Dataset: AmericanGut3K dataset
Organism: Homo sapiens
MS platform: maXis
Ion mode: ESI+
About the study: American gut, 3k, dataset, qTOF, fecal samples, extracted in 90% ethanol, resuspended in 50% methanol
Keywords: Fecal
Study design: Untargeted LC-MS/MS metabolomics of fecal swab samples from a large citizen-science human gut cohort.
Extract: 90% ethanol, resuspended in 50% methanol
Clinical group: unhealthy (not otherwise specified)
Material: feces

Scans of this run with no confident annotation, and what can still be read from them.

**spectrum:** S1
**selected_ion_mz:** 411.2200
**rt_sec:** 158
m/z 79.0559 intensidad 7
m/z 87.0384 intensidad 5
m/z 89.0590 intensidad 85 = C4H9O2+
m/z 103.0384 intensidad 19 = C4H7O3+
m/z 103.0791 intensidad 7
m/z 117.0909 intensidad 12 = C6H13O2+
m/z 131.0691 intensidad 13 = C6H11O3+
m/z 133.0854 intensidad 100
m/z 147.0641 intensidad 7 = C6H11O4+
m/z 147.9988 intensidad 7
m/z 164.0614 intensidad 6
m/z 175.0981 intensidad 9
m/z 177.1126 intensidad 23
m/z 191.0902 intensidad 5 = C8H15O5+
m/z 204.9942 intensidad 7
m/z 225.1479 intensidad 5 = C13H21O3+
m/z 232.9727 intensidad 6
m/z 235.1205 intensidad 5
m/z 259.1143 intensidad 5
m/z 263.1881 intensidad 7
m/z 323.1857 intensidad 4
m/z 327.2130 intensidad 4
m/z 337.2291 intensidad 7
m/z 341.1815 intensidad 6 = C14H29O9+ loss of C4H6O
m/z 371.2305 intensidad 21
m/z 387.0109 intensidad 6
m/z 388.0030 intensidad 5
m/z 392.2175 intensidad 5
$$$$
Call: Tentative composition C18H35O10+. A better scan would help confirm this.

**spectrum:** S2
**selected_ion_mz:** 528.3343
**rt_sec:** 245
m/z 87.0432 intensidad 33 = C4H7O2+
m/z 89.0589 intensidad 79 = C4H9O2+
m/z 102.0684 intensidad 30
m/z 103.0403 intensidad 18 = C7H5N+•
m/z 117.0897 intensidad 15 = C6H13O2+
m/z 124.0804 intensidad 30
m/z 133.0840 intensidad 91
m/z 146.0930 intensidad 21
m/z 155.1057 intensidad 18 = C9H15O2+
m/z 166.0852 intensidad 18 = C9H12NO2+
m/z 168.1084 intensidad 18
m/z 175.0931 intensidad 16
m/z 177.1133 intensidad 70
m/z 186.1221 intensidad 20
m/z 190.1241 intensidad 33
m/z 195.1231 intensidad 17 = C8H19O5+
m/z 199.1245 intensidad 36
m/z 221.1396 intensidad 24 = C13H19NO2+•
m/z 223.1540 intensidad 13 = C10H23O5+
m/z 229.1412 intensidad 100 = C12H21O4+
m/z 230.1535 intensidad 21 = C15H20NO+
m/z 232.1246 intensidad 15 = C18H16+•
m/z 267.1980 intensidad 14 = C19H25N+•
m/z 441.2823 intensidad 17
m/z 493.3120 intensidad 13
m/z 511.3084 intensidad 18 = C24H47O11+ loss of NH3
m/z 526.2724 intensidad 22
m/z 528.3414 intensidad 40 = C24H50NO11+ precursor
$$$$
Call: Tentative composition C24H50NO11+. A better scan would help confirm this.

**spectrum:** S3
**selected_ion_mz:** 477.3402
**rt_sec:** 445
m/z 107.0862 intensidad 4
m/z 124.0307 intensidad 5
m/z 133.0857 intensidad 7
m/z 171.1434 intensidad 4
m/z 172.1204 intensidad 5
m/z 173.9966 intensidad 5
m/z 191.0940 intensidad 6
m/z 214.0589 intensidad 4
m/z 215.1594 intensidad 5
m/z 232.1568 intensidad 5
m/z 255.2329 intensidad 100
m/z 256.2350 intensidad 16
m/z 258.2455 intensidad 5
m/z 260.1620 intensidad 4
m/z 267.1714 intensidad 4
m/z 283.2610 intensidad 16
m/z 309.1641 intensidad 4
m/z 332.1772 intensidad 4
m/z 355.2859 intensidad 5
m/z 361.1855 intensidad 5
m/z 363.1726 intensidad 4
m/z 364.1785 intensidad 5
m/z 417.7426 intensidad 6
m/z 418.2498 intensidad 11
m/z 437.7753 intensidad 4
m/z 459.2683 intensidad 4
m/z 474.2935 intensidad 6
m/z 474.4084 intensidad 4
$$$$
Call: Tentative composition C29H49O3S+. This ion alone may not settle the call.

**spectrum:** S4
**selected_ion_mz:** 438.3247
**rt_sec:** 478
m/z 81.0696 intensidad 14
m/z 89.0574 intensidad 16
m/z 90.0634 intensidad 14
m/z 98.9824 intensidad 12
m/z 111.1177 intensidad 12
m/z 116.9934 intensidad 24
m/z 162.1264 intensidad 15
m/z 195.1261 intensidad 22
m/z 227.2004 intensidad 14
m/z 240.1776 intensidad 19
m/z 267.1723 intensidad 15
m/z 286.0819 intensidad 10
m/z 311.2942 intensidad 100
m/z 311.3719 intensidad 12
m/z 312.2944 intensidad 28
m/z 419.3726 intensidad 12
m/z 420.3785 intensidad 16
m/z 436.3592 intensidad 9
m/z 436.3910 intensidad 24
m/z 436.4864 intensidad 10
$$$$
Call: Low-mass fragments fit 162.1264 C11H16N+, 81.0696 C6H9+.

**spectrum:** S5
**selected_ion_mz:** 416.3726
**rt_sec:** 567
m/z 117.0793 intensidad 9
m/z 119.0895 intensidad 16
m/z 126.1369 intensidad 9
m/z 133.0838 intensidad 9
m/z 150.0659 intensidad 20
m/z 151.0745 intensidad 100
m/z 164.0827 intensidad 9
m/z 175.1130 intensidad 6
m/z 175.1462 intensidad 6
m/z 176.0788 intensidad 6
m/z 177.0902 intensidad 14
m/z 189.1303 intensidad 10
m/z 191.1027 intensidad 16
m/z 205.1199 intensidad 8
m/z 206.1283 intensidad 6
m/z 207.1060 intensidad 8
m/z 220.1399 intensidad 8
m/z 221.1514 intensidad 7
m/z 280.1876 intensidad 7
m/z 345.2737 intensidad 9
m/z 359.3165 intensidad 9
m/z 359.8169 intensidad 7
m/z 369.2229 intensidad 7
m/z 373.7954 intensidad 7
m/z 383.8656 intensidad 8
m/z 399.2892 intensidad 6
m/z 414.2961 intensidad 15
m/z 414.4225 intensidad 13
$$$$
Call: Candidate ion formulas, none certain: C24H50NO4+, score 0.17.
